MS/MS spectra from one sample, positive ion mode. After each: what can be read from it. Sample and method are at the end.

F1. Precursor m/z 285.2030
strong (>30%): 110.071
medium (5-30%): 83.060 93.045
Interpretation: Formula candidates: C12H25N6O2+ (87% of fragment height). The first would be C12H24N6O2 as [M+H]+. Under C12H25N6O2+: peaks explained: 110.071 C5H8N3+, 93.045 C5H5N2+, 83.060 C4H7N2+. The spectrum may be mixed. It comes off at 13.5 min. CE 50.

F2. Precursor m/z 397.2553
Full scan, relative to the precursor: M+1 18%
strong (>30%): 110.071 [C5H8N3+] 156.077 [C6H10N3O2+] 84.081 [C5H10N+]
medium (5-30%): 129.102 [C6H13N2O+] 86.096 [C5H12N+] 95.060 [C5H7N2+] 269.160 [C12H21N4O3+ loss of C6H12N2O] 83.060 [C4H7N2+]
weak (<5%): 70.065 [C4H8N+] 197.166
Interpretation: Tentatively CC(C)CC(NC(=O)C(Cc1cnc[nH]1)NC(=O)C(N)CCCCN)C(=O)O or a related isomer (C18H32N6O4, [M+H]+). It comes off at 13.5 min. CE 50.

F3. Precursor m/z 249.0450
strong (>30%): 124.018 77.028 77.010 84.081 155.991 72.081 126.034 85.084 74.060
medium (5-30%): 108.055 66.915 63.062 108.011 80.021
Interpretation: Low-mass fragments fit 108.055 C5H6N3+. It comes off at 13.5 min. CE 50.

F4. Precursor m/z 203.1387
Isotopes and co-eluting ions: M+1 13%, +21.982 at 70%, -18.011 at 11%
strong (>30%): 86.096 [C5H12N+ loss of C4H7NO3]
medium (5-30%): 84.081 [C5H10N+ loss of C4H9NO3] 132.102 [C6H14NO2+ loss of C3H5NO] 70.065 [C4H8N+ loss of C5H11NO3] 74.079
Interpretation: C9H19N2O3+; most likely C9H18N2O3 as [M+H]+. No structure assigned. It comes off at 13.5 min. CE 50.
Possible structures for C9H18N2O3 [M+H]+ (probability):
- Ala-Ile, CCC(C)C(NC(=O)C(C)N)C(=O)O (0.29)
- Ala-Leu, CC(C)CC(NC(=O)C(C)N)C(=O)O (0.03)
- other (0.68)

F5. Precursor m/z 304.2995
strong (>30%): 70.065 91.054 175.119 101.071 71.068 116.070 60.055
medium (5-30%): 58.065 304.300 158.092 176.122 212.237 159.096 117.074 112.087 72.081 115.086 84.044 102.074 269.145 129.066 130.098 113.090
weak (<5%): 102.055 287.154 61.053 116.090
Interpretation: [M]+ of C21H38N; probably Benzododecinium, CCCCCCCCCCCC[N+](C)(C)Cc1ccccc1 or a near isomer. Some main peaks are unassigned, so the spectrum may be mixed. The spectrum may be mixed. It comes off at 13.6 min. CE 50.

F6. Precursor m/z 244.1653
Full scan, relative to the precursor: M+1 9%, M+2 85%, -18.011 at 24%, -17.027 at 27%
strong (>30%): 84.081 [C5H10N+ loss of C6H12N2O3] 70.065 [C4H8N+ loss of C7H14N2O3] 175.119 72.081 [C4H10N+ loss of C7H12N2O3]
medium (5-30%): 158.092 [C6H12N3O2+ loss of C5H10O] 116.070 [C5H10NO2+ loss of C6H12N2O] 60.055 147.113 [C6H15N2O2+ loss of C5H7NO] 114.066 [C4H8N3O+ loss of C7H14O2] 130.086 [C6H12NO2+ loss of C5H10N2O] 112.087 [C5H10N3+ loss of C6H12O3] 86.097 [C5H12N+ loss of C6H10N2O3] 115.086 [C5H11N2O+ loss of C6H11NO2] 229.129 129.103 [C6H13N2O+ loss of C5H9NO2] 130.098 [C5H12N3O+ loss of C6H10O2]
weak (<5%): 187.107 [C8H15N2O3+ loss of C3H7N] 87.100 55.054 [C4H7+ loss of C7H15N3O3]
Interpretation: C11H22N3O3+; most likely C11H21N3O3 as [M+H]+. No structure assigned. It comes off at 13.6 min. CE 50.

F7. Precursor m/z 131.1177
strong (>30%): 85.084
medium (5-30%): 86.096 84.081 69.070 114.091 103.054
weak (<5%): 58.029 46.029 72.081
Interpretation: Composition C6H15N2O+; not identified further. Some main peaks are unassigned, so the spectrum may be mixed. The spectrum may be mixed. It comes off at 13.6 min. CE 50.

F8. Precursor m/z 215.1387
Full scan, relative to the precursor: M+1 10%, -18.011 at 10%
strong (>30%): 70.065 [C4H8N+ loss of C6H11NO3]
Interpretation: [M+H]+ of C10H18N2O3; probably H-Pro-Val-OH, CC(C)C(NC(=O)C1CCCN1)C(=O)O or a near isomer. It comes off at 13.6 min. CE 50.
Possible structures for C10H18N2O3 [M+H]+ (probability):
- H-Pro-Val-OH, CC(C)C(NC(=O)C1CCCN1)C(=O)O (0.78)
- other (0.22)

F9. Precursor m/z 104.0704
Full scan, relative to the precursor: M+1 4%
strong (>30%): 56.049 [C3H6N+ loss of CH4O2] 61.011
medium (5-30%): 87.100 58.065 [C3H8N+ loss of CH2O2] 104.071 [precursor] 87.044 [C4H7O2+ loss of NH3] 57.033 [C3H5O+ loss of CH5NO]
weak (<5%): 74.060 [C3H8NO+ loss of CH2O] 87.094
Interpretation: C4H10NO2+; most likely C4H9NO2 as [M+H]+. No structure assigned. It comes off at 13.6 min. CE 50.
Possible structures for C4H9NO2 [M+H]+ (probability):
- (3-aminooxetan-3-yl)methanol, NC1(CO)COC1 (0.11)
- other (0.89)

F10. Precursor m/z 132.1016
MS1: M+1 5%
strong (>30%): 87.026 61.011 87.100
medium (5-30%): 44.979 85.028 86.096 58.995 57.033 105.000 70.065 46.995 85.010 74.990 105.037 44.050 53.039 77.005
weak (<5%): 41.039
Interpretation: C6H14NO2+; most likely C6H13NO2 as [M+H]+. No structure assigned. Some main peaks are unassigned, so the spectrum may be mixed. It comes off at 13.6 min. CE 50.

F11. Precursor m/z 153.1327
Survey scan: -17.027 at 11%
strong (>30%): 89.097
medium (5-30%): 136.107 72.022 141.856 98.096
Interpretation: Precursor loses NH3 to 136.107. It comes off at 13.6 min. CE 50.

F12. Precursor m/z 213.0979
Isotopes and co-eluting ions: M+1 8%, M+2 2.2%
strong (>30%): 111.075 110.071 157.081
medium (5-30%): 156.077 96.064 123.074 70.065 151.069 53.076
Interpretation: Ion formula probably C8H13N4O3+. Some main peaks are unassigned, so the spectrum may be mixed. It comes off at 13.6 min. CE 50.

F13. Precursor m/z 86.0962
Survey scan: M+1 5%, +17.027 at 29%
strong (>30%): 86.096 [precursor]
medium (5-30%): 69.070 [C5H9+ loss of NH3] 44.049 [C2H6N+ loss of C3H6]
weak (<5%): 41.038 [C3H5+ loss of C2H7N] 43.054 [C3H7+ loss of C2H5N]
Interpretation: C5H12N+; most likely C5H11N as [M+H]+. No structure assigned. It comes off at 13.6 min. CE 50.
Possible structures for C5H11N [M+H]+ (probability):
- pentan-2-imine, CCCC(C)=N (0.14)
- 2-methylbutan-1-imine, CCC(C)C=N (0.03)
- other (0.83)

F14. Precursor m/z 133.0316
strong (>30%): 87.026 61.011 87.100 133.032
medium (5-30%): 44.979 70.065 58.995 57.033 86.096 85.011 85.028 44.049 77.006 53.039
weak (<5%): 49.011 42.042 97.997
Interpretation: Precursor loses CH2O2 to 87.026. Low-mass fragments fit 85.028 C4H5O2+, 57.033 C3H5O+, 53.039 C4H5+. The spectrum may be mixed. It comes off at 13.6 min. CE 50.

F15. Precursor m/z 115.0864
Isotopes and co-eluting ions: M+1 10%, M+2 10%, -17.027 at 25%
strong (>30%): 70.065 [C4H8N+ loss of CH3NO]
medium (5-30%): 115.086 [precursor]
Interpretation: Composition C5H11N2O+; not identified further. It comes off at 13.6 min. CE 50.
Possible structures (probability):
- Ornithine, NCCCC(N)C(=O)O as [M+H-H2O]+ (0.30)
- prolinamide, NC(=O)C1CCCN1 as [M+H]+ (0.07)
- 3-aminopiperidin-2-one, NC1CCCNC1=O as [M+H]+ (0.04)
- other (0.59)

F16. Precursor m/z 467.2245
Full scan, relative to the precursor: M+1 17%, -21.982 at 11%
strong (>30%): 70.065 [C4H8N+] 84.044 [C4H6NO+] 304.163
medium (5-30%): 116.070 [C5H10NO2+] 115.087 [C5H11N2O+] 112.087 [C5H10N3+] 136.076 [C8H10NO+] 175.118 [C6H15N4O2+] 321.157 [C17H23NO5+•] 338.182 [C15H24N5O4+ loss of C5H7NO3] 124.829 136.845 95.061 [C5H7N2+] 194.933
Interpretation: Tentatively Arg-Glu-Tyr, NC(N)=NCCCC(N)C(=O)NC(CCC(=O)O)C(=O)NC(Cc1ccc(O)cc1)C(=O)O or a related isomer (C20H30N6O7, [M+H]+). Likely class: Polypeptides. It comes off at 13.6 min. CE 50.
Possible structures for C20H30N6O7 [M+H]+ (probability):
- Arg-Glu-Tyr, NC(N)=NCCCC(N)C(=O)NC(CCC(=O)O)C(=O)NC(Cc1ccc(O)cc1)C(=O)O (0.23)
- Glu-Arg-Tyr, NC(N)=NCCCC(NC(=O)C(N)CCC(=O)O)C(=O)NC(Cc1ccc(O)cc1)C(=O)O (0.03)
- other (0.74)

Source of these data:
Mass spectrometer: Thermo Orbitrap Exploris 240
Sample: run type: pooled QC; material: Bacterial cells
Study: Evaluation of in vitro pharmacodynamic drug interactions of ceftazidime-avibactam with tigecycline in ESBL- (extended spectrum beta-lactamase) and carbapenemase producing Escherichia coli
